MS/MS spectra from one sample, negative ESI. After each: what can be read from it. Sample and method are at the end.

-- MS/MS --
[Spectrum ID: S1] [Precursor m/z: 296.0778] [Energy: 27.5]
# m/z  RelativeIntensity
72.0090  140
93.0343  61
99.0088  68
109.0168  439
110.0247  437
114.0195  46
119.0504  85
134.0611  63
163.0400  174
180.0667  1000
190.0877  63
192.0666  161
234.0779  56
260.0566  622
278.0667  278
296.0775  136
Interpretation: Tentatively O=C(O)CC(O)C(=O)NC(Cc1ccc(O)cc1)C(=O)O or a related isomer (C13H15NO7, [M-H]-). Class: Carboxylic acids and derivatives. (p = 0.51).
Peak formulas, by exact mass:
- m/z 72.0090 C2H2NO2-
- m/z 93.0343 C6H5O-
- m/z 99.0088 C4H3O3-
- m/z 109.0168 C5H3NO2-•
- m/z 110.0247 C5H4NO2-
- m/z 114.0195 C4H4NO3-
- m/z 119.0504 C8H7O-
- m/z 134.0611 C8H8NO-
- m/z 163.0400 C9H7O3-
- m/z 180.0667 C9H10NO3-
- m/z 190.0877 C11H12NO2-
- m/z 192.0666 C10H10NO3-
- m/z 234.0779 C12H12NO4- loss of CH2O3
- m/z 260.0566 C13H10NO5- loss of 2 H2O
- m/z 278.0667 C13H12NO6- loss of H2O
- m/z 296.0775 C13H14NO7- (precursor)
Chance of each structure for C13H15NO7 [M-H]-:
- O=C(O)CC(O)C(=O)NC(Cc1ccc(O)cc1)C(=O)O, p=0.39
- O=C(CC(O)C(=O)O)NC(Cc1ccc(O)cc1)C(=O)O (in silico), p=0.07
- something else, p=0.54

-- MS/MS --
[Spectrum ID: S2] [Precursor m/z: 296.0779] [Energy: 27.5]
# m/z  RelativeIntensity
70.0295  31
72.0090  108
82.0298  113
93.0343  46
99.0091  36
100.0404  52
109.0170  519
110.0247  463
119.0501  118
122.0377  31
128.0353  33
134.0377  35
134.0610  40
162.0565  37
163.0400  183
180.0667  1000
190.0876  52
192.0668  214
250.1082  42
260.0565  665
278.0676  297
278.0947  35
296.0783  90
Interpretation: Tentatively O=C(O)CC(O)C(=O)NC(Cc1ccc(O)cc1)C(=O)O or a related isomer (C13H15NO7, [M-H]-). Class: Carboxylic acids and derivatives. (p = 0.51).
Peak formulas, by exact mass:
- m/z 72.0090 C2H2NO2-
- m/z 82.0298 C4H4NO-
- m/z 93.0343 C6H5O-
- m/z 100.0404 C4H6NO2-
- m/z 109.0170 C5H3NO2-•
- m/z 110.0247 C5H4NO2-
- m/z 119.0501 C8H7O-
- m/z 134.0610 C8H8NO-
- m/z 163.0400 C9H7O3-
- m/z 180.0667 C9H10NO3-
- m/z 190.0876 C11H12NO2-
- m/z 192.0668 C10H10NO3-
- m/z 260.0565 C13H10NO5- loss of 2 H2O
- m/z 278.0676 C13H12NO6- loss of H2O
- m/z 296.0783 C13H14NO7- (precursor)
Chance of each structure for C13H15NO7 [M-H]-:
- O=C(O)CC(O)C(=O)NC(Cc1ccc(O)cc1)C(=O)O, p=0.39
- O=C(CC(O)C(=O)O)NC(Cc1ccc(O)cc1)C(=O)O (in silico), p=0.07
- something else, p=0.54

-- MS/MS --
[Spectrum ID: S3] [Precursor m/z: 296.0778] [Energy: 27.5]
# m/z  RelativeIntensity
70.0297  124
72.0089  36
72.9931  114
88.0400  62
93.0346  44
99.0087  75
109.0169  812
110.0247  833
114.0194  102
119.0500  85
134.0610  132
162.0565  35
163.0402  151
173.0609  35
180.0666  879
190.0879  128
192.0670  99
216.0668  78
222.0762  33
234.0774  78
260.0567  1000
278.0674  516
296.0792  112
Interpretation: Tentatively O=C(O)CC(O)C(=O)NC(Cc1ccc(O)cc1)C(=O)O or a related isomer (C13H15NO7, [M-H]-). Class: Carboxylic acids and derivatives. (p = 0.51).
Peak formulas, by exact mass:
- m/z 70.0297 C3H4NO-
- m/z 72.9931 C2HO3-
- m/z 88.0400 C3H6NO2-
- m/z 93.0346 C6H5O-
- m/z 99.0087 C4H3O3-
- m/z 109.0169 C5H3NO2-•
- m/z 110.0247 C5H4NO2-
- m/z 114.0194 C4H4NO3-
- m/z 119.0500 C8H7O-
- m/z 134.0610 C8H8NO-
- m/z 163.0402 C9H7O3-
- m/z 180.0666 C9H10NO3-
- m/z 190.0879 C11H12NO2-
- m/z 192.0670 C10H10NO3-
- m/z 216.0668 C12H10NO3- loss of CH4O4
- m/z 234.0774 C12H12NO4- loss of CH2O3
- m/z 260.0567 C13H10NO5- loss of 2 H2O
- m/z 278.0674 C13H12NO6- loss of H2O
- m/z 296.0792 C13H14NO7- (precursor)
Chance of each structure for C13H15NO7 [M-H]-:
- O=C(O)CC(O)C(=O)NC(Cc1ccc(O)cc1)C(=O)O, p=0.39
- O=C(CC(O)C(=O)O)NC(Cc1ccc(O)cc1)C(=O)O (in silico), p=0.07
- something else, p=0.54

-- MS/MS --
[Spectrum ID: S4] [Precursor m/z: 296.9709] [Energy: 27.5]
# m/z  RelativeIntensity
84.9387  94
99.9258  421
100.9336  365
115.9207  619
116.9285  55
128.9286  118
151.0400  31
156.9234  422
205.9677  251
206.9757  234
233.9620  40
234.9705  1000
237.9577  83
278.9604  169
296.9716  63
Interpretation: Reads as inorganic or metal-containing ion. (p = 0.80).

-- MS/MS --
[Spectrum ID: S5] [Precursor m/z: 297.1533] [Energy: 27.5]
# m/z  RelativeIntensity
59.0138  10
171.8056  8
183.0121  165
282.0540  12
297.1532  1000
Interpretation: Likely formula C16H26O3S ([M-H]-, ion C16H25O3S-). (p = 0.74).
Peak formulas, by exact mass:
- m/z 59.0138 C2H3O2-
- m/z 183.0121 C8H7O3S-
- m/z 297.1532 C16H25O3S- (precursor)
Chance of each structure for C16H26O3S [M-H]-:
- 4-decan-3-ylbenzenesulfonic acid, CCCCCCCC(CC)c1ccc(S(=O)(=O)O)cc1, p=0.28
- 4-decylbenzenesulfonic acid, CCCCCCCCCCc1ccc(S(=O)(=O)O)cc1, p=0.03
- something else, p=0.69

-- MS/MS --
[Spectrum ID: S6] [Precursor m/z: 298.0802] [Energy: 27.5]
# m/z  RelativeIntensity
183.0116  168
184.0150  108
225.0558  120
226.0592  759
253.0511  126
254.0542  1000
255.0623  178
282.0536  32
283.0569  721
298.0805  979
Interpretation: Not annotated.

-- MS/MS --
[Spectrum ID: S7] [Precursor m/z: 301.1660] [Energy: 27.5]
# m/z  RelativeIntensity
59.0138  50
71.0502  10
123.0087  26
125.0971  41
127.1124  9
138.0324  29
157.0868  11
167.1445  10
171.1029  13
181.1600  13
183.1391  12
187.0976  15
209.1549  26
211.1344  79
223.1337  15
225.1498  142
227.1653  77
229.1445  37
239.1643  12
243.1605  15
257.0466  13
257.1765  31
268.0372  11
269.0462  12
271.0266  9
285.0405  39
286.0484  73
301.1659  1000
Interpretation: Mass differences fit CO2 to 257.1765, C2H2O3 to 227.1653. Formula candidates: C15H25O6- (81% of fragment height). Assuming C15H25O6-: fragment formulas: 257.1765 C14H25O4-, 243.1605 C13H23O4-, 229.1445 C12H21O4-, 227.1653 C13H23O3-, 225.1498 C13H21O3-, 223.1337 C13H19O3-, 211.1344 C12H19O3-, 209.1549 C13H21O2-, 187.0976 C9H15O4-, 183.1391 C11H19O2-, 181.1600 C12H21O-, 171.1029 C9H15O3-, 167.1445 C11H19O-, 157.0868 C8H13O3-, 127.1124 C8H15O-, 125.0971 C8H13O-, 71.0502 C4H7O-, 59.0138 C2H3O2-.

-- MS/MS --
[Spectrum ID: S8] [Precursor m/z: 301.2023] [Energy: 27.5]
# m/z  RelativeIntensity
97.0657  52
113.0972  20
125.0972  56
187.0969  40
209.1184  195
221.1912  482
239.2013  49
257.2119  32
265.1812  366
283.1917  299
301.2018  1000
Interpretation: Tentatively xi-8-Hydroxyhexadecanedioic acid, O=C(O)CCCCCCCC(O)CCCCCCC(=O)O or a related isomer (C16H30O5, [M-H]-). Class: Fatty Acyls. (p = 0.51).
Peak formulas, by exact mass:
- m/z 97.0657 C6H9O-
- m/z 113.0972 C7H13O-
- m/z 125.0972 C8H13O-
- m/z 187.0969 C9H15O4-
- m/z 221.1912 C15H25O- loss of CH4O4
- m/z 239.2013 C15H27O2- loss of CH2O3
- m/z 257.2119 C15H29O3- loss of CO2
- m/z 265.1812 C16H25O3- loss of 2 H2O
- m/z 283.1917 C16H27O4- loss of H2O
- m/z 301.2018 C16H29O5- (precursor)
Chance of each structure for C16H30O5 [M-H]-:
- xi-8-Hydroxyhexadecanedioic acid, O=C(O)CCCCCCCC(O)CCCCCCC(=O)O, p=0.34
- xi-7-Hydroxyhexadecanedioic acid, O=C(O)CCCCCCCCC(O)CCCCCC(=O)O, p=0.08
- 5-hydroxyhexadecanedioic acid, O=C(O)CCCCCCCCCCC(O)CCCC(=O)O, p=0.05
- something else, p=0.53

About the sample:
Source given for the study: Coptis chinensis
Acquired on: Q Exactive
Data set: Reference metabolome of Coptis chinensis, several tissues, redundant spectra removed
